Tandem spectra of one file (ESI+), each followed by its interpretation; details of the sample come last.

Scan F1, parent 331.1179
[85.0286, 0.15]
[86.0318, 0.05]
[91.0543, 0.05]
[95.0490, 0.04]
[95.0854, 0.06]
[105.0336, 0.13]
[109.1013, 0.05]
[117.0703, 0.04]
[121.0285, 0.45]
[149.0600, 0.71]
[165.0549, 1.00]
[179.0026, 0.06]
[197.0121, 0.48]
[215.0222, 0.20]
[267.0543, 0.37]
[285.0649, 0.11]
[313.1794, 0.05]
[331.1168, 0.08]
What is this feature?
Ion C18H19O6+, likely [M+H]+ of C18H18O6; structure open. Retention time: 4.2 min.
Peak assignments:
  331.1168 C18H19O6+ (precursor)
  165.0549 C9H9O3+
  149.0600 C9H9O2+
  121.0285 C7H5O2+
  117.0703 C9H9+
  109.1013 C8H13+
  105.0336 C7H5O+
  95.0854 C7H11+
  95.0490 C6H7O+
  91.0543 C7H7+
  85.0286 C4H5O2+
Chance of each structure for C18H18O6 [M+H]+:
  O=C(OCCOCCOC(=O)c1ccc(O)cc1)c1ccccc1 (in silico) 0.09
  O=C(OCCOCCOC(=O)c1ccccc1O)c1ccccc1 (in silico) 0.08
  something else 0.83

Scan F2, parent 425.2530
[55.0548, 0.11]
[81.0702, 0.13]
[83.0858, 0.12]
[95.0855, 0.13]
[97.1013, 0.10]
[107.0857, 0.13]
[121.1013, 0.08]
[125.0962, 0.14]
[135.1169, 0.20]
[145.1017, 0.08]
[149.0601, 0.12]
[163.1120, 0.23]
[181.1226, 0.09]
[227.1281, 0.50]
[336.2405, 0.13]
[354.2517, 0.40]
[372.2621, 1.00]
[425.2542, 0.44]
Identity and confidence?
Best ion formula, uncertain: C23H37O7+. This scan alone may not settle the call. Retention time: 4.2 min.
Peak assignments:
  425.2542 C23H37O7+ (precursor)
  227.1281 C12H19O4+
  181.1226 C11H17O2+
  163.1120 C11H15O+
  149.0601 C9H9O2+
  145.1017 C11H13+
  135.1169 C10H15+
  125.0962 C8H13O+
  121.1013 C9H13+
  107.0857 C8H11+
  97.1013 C7H13+
  95.0855 C7H11+
  83.0858 C6H11+
  81.0702 C6H9+
  55.0548 C4H7+

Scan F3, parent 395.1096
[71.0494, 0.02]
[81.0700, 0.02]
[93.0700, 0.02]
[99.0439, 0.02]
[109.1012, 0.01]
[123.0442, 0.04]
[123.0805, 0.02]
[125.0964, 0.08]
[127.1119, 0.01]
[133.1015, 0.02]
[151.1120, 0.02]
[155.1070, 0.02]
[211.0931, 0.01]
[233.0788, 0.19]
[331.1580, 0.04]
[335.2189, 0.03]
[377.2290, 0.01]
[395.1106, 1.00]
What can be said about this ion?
Ion C20H20NaO7+, likely [M+Na]+ of C20H20O7; structure open. Retention time: 4.3 min.
Peak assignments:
  395.1106 C20H20NaO7+ (precursor)
  233.0788 C11H14NaO4+
  155.1070 C9H15O2+
  151.1120 C10H15O+
  133.1015 C10H13+
  127.1119 C8H15O+
  125.0964 C8H13O+
  123.0805 C8H11O+
  123.0442 C7H7O2+
  109.1012 C8H13+
  99.0439 C5H7O2+
  93.0700 C7H9+
  81.0700 C6H9+
  71.0494 C4H7O+

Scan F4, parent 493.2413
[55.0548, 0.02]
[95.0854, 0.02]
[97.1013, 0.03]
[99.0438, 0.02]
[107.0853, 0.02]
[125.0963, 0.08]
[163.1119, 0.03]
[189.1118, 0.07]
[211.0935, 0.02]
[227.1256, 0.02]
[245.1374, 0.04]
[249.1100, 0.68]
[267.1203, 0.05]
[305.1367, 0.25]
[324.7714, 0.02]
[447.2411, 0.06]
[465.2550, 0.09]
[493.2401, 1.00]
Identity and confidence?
Ion C24H38NaO9+, likely [M+Na]+ of C24H38O9; structure open. Retention time: 4.3 min.
Peak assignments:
  493.2401 C24H38NaO9+ (precursor)
  305.1367 C15H22NaO5+
  267.1203 C12H20NaO5+
  249.1100 C12H18NaO4+
  189.1118 C9H17O4+
  163.1119 C11H15O+
  125.0963 C8H13O+
  97.1013 C7H13+

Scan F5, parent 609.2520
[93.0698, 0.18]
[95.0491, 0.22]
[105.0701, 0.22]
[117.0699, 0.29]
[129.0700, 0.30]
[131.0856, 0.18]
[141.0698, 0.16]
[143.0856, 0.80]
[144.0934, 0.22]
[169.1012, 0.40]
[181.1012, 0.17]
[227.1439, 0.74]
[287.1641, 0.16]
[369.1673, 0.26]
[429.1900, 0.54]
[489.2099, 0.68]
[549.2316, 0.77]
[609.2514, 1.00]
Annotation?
Ion C28H42NaO13+, likely [M+Na]+ of C28H42O13; structure open. Retention time: 4.3 min.
Peak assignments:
  609.2514 C28H42NaO13+ (precursor)
  549.2316 C26H38NaO11+
  489.2099 C24H34NaO9+
  429.1900 C22H30NaO7+
  369.1673 C20H26NaO5+
  287.1641 C18H23O3+
  227.1439 C16H19O+
  181.1012 C14H13+
  169.1012 C13H13+
  144.0934 C11H12+•
  143.0856 C11H11+
  141.0698 C11H9+
  131.0856 C10H11+
  129.0700 C10H9+
  117.0699 C9H9+
  105.0701 C8H9+
  95.0491 C6H7O+
  93.0698 C7H9+

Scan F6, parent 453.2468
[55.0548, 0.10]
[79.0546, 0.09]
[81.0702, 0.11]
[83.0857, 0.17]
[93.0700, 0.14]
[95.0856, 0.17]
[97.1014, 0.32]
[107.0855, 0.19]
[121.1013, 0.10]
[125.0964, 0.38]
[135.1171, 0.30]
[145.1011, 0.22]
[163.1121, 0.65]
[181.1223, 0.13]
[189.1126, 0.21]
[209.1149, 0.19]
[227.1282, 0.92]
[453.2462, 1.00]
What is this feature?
Possibly a dimer of the ion at 227.1282. Small ions: 163.1121 C11H15O+, 145.1011 C11H13+, 135.1171 C10H15+, 125.0964 C8H13O+, 121.1013 C9H13+, 107.0855 C8H11+, 97.1014 C7H13+, 95.0856 C7H11+, 93.0700 C7H9+, 83.0857 C6H11+, 81.0702 C6H9+, 79.0546 C6H7+, 55.0548 C4H7+. Ranked ion formulas (unconfirmed): C24H37O8+ 0.16. Retention time: 4.3 min.

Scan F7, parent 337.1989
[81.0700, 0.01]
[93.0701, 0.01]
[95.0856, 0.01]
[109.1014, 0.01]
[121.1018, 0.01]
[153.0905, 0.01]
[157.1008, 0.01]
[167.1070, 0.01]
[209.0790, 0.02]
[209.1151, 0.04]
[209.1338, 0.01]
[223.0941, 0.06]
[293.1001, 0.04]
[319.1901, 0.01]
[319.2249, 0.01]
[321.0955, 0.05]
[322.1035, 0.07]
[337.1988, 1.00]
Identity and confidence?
Best ion formula, uncertain: C17H30NaO5+. Retention time: 4.3 min.
Peak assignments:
  337.1988 C17H30NaO5+ (precursor)
  223.0941 C10H16NaO4+
  209.1151 C10H18NaO3+
  209.0790 C9H14NaO4+
  167.1070 C10H15O2+
  157.1008 C12H13+
  153.0905 C9H13O2+
  121.1018 C9H13+
  109.1014 C8H13+
  95.0856 C7H11+
  93.0701 C7H9+
  81.0700 C6H9+

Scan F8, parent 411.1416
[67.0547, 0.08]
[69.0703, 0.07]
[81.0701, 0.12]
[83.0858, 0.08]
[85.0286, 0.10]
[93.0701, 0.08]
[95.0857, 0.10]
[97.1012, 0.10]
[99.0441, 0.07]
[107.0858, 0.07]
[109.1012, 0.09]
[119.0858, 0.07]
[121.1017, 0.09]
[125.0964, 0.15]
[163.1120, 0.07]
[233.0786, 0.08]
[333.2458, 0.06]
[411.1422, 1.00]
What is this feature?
Best ion formula, uncertain: C21H24NaO7+. This scan alone may not settle the call. Retention time: 4.3 min.
Peak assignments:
  411.1422 C21H24NaO7+ (precursor)
  233.0786 C11H14NaO4+
  163.1120 C11H15O+
  125.0964 C8H13O+
  121.1017 C9H13+
  119.0858 C9H11+
  109.1012 C8H13+
  107.0858 C8H11+
  99.0441 C5H7O2+
  97.1012 C7H13+
  95.0857 C7H11+
  93.0701 C7H9+
  85.0286 C4H5O2+
  83.0858 C6H11+
  81.0701 C6H9+
  69.0703 C5H9+
  67.0547 C5H7+

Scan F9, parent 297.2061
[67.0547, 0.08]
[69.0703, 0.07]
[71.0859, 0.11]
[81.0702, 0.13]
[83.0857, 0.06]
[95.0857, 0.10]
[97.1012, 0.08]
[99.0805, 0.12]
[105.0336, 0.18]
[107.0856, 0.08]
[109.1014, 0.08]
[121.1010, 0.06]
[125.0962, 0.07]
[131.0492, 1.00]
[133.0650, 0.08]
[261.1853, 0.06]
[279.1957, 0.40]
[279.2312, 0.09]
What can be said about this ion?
Best ion formula, uncertain: C17H29O4+. Retention time: 4.3 min.
Peak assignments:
  279.1957 C17H27O3+
  261.1853 C17H25O2+
  133.0650 C9H9O+
  131.0492 C9H7O+
  125.0962 C8H13O+
  121.1010 C9H13+
  109.1014 C8H13+
  107.0856 C8H11+
  105.0336 C7H5O+
  99.0805 C6H11O+
  97.1012 C7H13+
  95.0857 C7H11+
  83.0857 C6H11+
  81.0702 C6H9+
  71.0859 C5H11+
  69.0703 C5H9+
  67.0547 C5H7+

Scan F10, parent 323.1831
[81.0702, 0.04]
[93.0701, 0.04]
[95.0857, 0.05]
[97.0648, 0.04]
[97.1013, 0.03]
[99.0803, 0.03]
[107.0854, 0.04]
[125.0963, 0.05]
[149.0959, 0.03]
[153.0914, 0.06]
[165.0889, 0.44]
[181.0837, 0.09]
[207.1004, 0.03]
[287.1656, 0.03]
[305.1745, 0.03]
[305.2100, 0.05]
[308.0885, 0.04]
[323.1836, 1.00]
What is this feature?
Small ions: 153.0914 C9H13O2+, 125.0963 C8H13O+, 107.0854 C8H11+, 99.0803 C6H11O+, 97.1013 C7H13+, 97.0648 C6H9O+, 95.0857 C7H11+, 93.0701 C7H9+, 81.0702 C6H9+. Retention time: 4.3 min.

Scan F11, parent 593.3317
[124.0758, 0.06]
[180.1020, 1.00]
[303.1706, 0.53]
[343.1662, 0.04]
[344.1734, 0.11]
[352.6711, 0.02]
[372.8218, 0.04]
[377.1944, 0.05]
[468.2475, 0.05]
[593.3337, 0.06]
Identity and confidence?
[M+H]+ of C33H44N4O6; best candidate, uncertain: Urobilinogen, CCC1=C(C)C(Cc2[nH]c(Cc3[nH]c(CC4NC(=O)C(C)=C4CC)c(C)c3CCC(=O)O)c(CCC(=O)O)c2C)NC1=O. Class: Tetrapyrroles and derivatives. Retention time: 4.3 min.
Peak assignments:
  593.3337 C33H45N4O6+ (precursor)
  344.1734 C19H24N2O4+•
  303.1706 C17H23N2O3+
  180.1020 C10H14NO2+
  124.0758 C7H10NO+
Chance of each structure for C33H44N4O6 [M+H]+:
  Urobilinogen, CCC1=C(C)C(Cc2[nH]c(Cc3[nH]c(CC4NC(=O)C(C)=C4CC)c(C)c3CCC(=O)O)c(CCC(=O)O)c2C)NC1=O 0.70
  CCC1=C(C)C(Cc2[nH]c(Cc3[nH]c(CC4NC(=O)C(CC)=C4C)c(C)c3CCC(=O)O)c(CCC(=O)O)c2C)NC1=O 0.06
  something else 0.24

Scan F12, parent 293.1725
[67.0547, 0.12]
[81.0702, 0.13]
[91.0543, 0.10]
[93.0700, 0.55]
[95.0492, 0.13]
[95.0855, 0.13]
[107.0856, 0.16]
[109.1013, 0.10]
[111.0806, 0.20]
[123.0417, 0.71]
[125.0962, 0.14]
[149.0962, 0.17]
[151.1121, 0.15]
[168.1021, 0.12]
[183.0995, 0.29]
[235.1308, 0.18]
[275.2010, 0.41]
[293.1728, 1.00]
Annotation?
Ion C15H26NaO4+, likely [M+Na]+ of C15H26O4; structure open. This scan alone may not settle the call. Retention time: 4.3 min.
Peak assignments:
  293.1728 C15H26NaO4+ (precursor)
  235.1308 C12H20NaO3+
  183.0995 C8H16NaO3+
  151.1121 C10H15O+
  149.0962 C10H13O+
  125.0962 C8H13O+
  123.0417 C5H8NaO2+
  111.0806 C7H11O+
  109.1013 C8H13+
  107.0856 C8H11+
  95.0855 C7H11+
  95.0492 C6H7O+
  93.0700 C7H9+
  91.0543 C7H7+
  81.0702 C6H9+
  67.0547 C5H7+

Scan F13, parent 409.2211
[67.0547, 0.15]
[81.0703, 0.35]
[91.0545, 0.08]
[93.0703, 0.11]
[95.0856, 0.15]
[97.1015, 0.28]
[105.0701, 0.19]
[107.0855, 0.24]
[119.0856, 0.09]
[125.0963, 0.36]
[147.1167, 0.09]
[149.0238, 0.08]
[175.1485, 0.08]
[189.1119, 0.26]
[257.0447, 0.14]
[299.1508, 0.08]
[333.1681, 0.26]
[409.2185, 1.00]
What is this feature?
Small ions: 147.1167 C11H15+, 125.0963 C8H13O+, 119.0856 C9H11+, 107.0855 C8H11+, 105.0701 C8H9+, 97.1015 C7H13+, 95.0856 C7H11+, 93.0703 C7H9+, 91.0545 C7H7+, 81.0703 C6H9+, 67.0547 C5H7+. Commonly read as 91.0545 (benzyl or tropylium), though other structures fit. Ranked ion formulas (unconfirmed): C22H33O7+ 0.16. Retention time: 4.3 min.

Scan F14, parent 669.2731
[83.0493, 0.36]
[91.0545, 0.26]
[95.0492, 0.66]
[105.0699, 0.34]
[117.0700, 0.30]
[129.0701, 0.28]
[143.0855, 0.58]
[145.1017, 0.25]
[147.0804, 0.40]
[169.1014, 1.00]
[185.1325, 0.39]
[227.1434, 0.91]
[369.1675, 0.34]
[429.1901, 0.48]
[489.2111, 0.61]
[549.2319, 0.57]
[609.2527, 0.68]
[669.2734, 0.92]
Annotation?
Precursor loses C2H4O2 to 609.2527, C6H12O6 to 489.2111. Small ions: 169.1014 C13H13+, 145.1017 C11H13+, 143.0855 C11H11+, 129.0701 C10H9+, 117.0700 C9H9+, 105.0699 C8H9+, 95.0492 C6H7O+, 91.0545 C7H7+, 83.0493 C5H7O+. Commonly read as 91.0545 (benzyl or tropylium), though other structures fit. Ranked ion formulas (unconfirmed): C25H50O18P+ 0.28; C30H46NaO15+ 0.14. Retention time: 4.4 min.

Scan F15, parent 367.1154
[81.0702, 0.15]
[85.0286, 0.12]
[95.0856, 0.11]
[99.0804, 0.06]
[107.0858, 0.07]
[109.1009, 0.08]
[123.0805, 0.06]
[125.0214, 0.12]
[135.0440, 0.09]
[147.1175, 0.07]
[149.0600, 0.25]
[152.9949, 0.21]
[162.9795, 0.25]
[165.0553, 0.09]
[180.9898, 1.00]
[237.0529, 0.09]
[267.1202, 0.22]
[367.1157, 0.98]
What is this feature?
Ranked ion formulas (unconfirmed): C14H24O9P+ 0.88. Assuming C14H24O9P+: peaks explained: 237.0529 C8H14O6P+, 180.9898 C4H6O6P+, 165.0553 C9H9O3+, 162.9795 C4H4O5P+, 152.9949 C3H6O5P+, 149.0600 C9H9O2+, 147.1175 C11H15+, 135.0440 C8H7O2+, 123.0805 C8H11O+, 109.1009 C8H13+, 107.0858 C8H11+, 99.0804 C6H11O+, 95.0856 C7H11+, 85.0286 C4H5O2+, 81.0702 C6H9+. Retention time: 4.4 min.

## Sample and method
Source: Homo sapiens
Instrument: Q Exactive
Time: day 4
Material: feces swab
Extract: ethanol-water (9:1)
Treatment: bacteriophage therapy with antibiotics
Clinical group: Staphylococcus aureus device infection
Method: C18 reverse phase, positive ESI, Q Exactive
Title: Bacteriophage
Repository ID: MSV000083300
